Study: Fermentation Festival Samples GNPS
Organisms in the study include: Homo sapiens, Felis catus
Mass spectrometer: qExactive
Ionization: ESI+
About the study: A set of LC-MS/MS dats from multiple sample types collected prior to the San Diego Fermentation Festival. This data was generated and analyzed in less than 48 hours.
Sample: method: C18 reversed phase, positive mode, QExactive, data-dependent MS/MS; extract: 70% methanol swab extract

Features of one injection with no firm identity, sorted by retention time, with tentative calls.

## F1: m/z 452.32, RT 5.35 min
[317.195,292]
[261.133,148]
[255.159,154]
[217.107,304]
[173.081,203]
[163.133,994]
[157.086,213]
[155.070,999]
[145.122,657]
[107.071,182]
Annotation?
Fragments with one fitting formula: 163.133 C8H19O3+, 157.086 C8H13O3+, 155.070 C8H11O3+, 145.122 C8H17O2+, 107.071 C4H11O3+.

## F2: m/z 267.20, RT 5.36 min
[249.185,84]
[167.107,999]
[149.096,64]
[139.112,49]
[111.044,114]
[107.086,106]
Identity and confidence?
No confident match or formula.

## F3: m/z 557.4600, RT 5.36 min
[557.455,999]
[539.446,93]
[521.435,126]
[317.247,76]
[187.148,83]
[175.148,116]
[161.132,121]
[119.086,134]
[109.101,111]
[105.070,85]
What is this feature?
Fragments with one fitting formula: 161.132 C12H17+, 119.086 C9H11+, 109.101 C8H13+, 105.070 C8H9+.
